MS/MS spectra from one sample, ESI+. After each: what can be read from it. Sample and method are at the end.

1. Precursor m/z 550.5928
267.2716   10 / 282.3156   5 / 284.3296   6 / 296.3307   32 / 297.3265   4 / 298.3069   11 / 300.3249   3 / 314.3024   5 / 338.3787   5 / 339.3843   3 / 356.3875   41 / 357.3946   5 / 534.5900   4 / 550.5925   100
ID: Tentative composition C37H76NO+. A better scan would help confirm this. Retention time: 723 s.

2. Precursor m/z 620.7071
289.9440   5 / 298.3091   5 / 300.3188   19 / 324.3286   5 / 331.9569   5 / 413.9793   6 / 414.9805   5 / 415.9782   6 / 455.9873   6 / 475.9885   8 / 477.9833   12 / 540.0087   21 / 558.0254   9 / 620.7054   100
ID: Likely inorganic or metal-containing ion. A better scan would help confirm this. Retention time: 724 s.

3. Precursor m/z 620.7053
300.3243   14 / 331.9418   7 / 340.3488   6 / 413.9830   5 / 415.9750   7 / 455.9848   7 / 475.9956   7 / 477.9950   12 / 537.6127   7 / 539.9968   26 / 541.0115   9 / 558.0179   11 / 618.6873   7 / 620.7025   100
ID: Likely inorganic or metal-containing ion. A better scan would help confirm this. Retention time: 721 s.

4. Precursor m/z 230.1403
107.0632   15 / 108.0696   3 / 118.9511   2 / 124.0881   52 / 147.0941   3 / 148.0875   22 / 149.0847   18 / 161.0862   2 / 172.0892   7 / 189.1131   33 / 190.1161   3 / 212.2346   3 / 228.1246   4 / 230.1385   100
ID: No formula scored well. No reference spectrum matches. Retention time: 740 s.

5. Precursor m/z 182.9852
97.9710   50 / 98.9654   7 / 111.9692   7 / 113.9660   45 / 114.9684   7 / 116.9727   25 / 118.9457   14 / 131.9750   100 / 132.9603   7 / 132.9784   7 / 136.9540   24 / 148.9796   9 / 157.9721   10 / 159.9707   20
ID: Likely inorganic or metal-containing ion. Retention time: 761 s.

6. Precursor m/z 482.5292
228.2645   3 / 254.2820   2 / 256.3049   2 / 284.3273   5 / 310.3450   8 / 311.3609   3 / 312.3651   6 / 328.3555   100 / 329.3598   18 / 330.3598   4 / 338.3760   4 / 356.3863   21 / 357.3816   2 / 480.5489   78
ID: Composition C32H68NO+; not identified further. A better scan would help confirm this. Retention time: 723 s.

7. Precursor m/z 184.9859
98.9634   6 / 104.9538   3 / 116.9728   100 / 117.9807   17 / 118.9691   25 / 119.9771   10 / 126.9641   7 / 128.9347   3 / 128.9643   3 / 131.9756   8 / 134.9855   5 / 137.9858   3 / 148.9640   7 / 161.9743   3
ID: Likely inorganic or metal-containing ion. Retention time: 743 s.

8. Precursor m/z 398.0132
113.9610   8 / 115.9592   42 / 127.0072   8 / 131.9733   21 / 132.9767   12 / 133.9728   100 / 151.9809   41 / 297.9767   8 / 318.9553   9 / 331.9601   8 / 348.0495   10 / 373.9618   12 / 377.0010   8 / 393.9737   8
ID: Likely inorganic or metal-containing ion. Retention time: 774 s.

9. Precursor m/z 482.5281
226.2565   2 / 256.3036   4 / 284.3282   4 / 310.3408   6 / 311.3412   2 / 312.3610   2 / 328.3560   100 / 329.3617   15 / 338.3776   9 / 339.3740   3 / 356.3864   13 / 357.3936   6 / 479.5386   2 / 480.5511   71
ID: Composition C32H68NO+; not identified further. A better scan would help confirm this. Retention time: 722 s.

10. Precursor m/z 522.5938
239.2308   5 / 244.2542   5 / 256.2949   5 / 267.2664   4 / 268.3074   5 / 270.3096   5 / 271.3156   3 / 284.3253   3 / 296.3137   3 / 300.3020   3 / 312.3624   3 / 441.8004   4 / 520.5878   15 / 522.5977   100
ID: Tentative composition C36H76N+. A better scan would help confirm this. Retention time: 728 s.

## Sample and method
Acquired on: maXis
Study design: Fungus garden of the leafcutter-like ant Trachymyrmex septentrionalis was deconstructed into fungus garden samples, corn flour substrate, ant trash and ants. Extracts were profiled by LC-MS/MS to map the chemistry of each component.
Sample: method: C18 reversed phase, ESI positive, maXis Q-TOF; run type: blank
Data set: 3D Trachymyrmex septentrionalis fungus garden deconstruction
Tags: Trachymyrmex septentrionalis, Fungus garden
